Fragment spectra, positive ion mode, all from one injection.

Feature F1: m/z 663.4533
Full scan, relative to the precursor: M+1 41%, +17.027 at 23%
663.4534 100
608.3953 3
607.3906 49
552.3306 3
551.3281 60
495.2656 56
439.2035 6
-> Likely Tris(2,4-di-tert-butylphenyl)phosphate, CC(C)(C)c1ccc(OP(=O)(Oc2ccc(C(C)(C)C)cc2C(C)(C)C)Oc2ccc(C(C)(C)C)cc2C(C)(C)C)c(C(C)(C)C)c1 (C42H63O4P, [M+H]+). Retention time: 12.3 min. Energy setting: 21.
Candidates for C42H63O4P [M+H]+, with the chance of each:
Tris(2,4-di-tert-butylphenyl)phosphate, CC(C)(C)c1ccc(OP(=O)(Oc2ccc(C(C)(C)C)cc2C(C)(C)C)Oc2ccc(C(C)(C)C)cc2C(C)(C)C)c(C(C)(C)C)c1 (0.81)
none of these (0.19)
Peak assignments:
663.4534 C42H64O4P+ (precursor)
607.3906 C38H56O4P+ (C4H8 lost)
551.3281 C34H48O4P+
495.2656 C30H40O4P+
439.2035 C26H32O4P+

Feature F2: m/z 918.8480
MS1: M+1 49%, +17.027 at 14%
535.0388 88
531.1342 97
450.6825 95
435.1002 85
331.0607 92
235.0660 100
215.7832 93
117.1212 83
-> Ion formula probably C58H112NO6+. Much of the strong signal is not assigned to this ion. Retention time: 12.3 min. Energy setting: 21.

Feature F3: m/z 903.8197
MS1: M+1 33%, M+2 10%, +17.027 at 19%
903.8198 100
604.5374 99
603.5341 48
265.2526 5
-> Ion formula C57H108NO6+; adduct and structure open. The selected precursor is its M+1 isotope peak. Retention time: 12.3 min. Energy setting: 21.

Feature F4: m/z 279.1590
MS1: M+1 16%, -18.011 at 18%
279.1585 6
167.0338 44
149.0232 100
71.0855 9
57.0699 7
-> Tentatively MEHP, CCCCC(CC)COC(=O)c1ccccc1C(=O)O (C16H22O4, [M+H]+). Retention time: 12.3 min. Energy setting: 21.
Candidates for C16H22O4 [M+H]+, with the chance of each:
MEHP, CCCCC(CC)COC(=O)c1ccccc1C(=O)O (0.67)
Octyl hydrogen phthalate, CCCCCCCCOC(=O)c1ccccc1C(=O)O (0.04)
none of these (0.29)
Peak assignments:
279.1585 C16H23O4+ (precursor)
167.0338 C8H7O4+
149.0232 C8H5O3+
71.0855 C5H11+
57.0699 C4H9+

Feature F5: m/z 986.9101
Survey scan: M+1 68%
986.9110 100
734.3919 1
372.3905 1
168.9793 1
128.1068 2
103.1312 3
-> Ion formula probably C63H120NO6+. This scan alone may not settle the call. Retention time: 12.3 min. Energy setting: 21.

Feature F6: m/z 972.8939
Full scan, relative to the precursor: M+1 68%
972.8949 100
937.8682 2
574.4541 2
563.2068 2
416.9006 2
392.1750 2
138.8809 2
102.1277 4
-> Ion formula probably C62H118NO6+. This scan alone may not settle the call. Retention time: 12.4 min. Energy setting: 21.

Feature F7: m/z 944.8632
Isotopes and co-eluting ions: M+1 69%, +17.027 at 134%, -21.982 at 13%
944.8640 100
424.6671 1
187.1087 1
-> Ion formula probably C60H114NO6+. This scan alone may not settle the call. Retention time: 12.4 min. Energy setting: 21.

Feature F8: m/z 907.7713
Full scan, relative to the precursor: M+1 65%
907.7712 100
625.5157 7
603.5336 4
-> Ion formula probably C57H104NaO6+. Retention time: 12.4 min. Energy setting: 21.
Peak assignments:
907.7712 C57H104NaO6+ (precursor)
625.5157 C39H70NaO4+

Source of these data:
Source: Homo sapiens; human cytomegalovirus
MS platform: Thermo Orbitrap Exploris 240
Material: cultured primary fibroblast cells
Treatment: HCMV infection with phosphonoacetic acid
Method: positive mode, reversed phase C18
Time: 72 hours post infection
Strain: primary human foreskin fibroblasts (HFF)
Dose: 100 ug/mL
Title: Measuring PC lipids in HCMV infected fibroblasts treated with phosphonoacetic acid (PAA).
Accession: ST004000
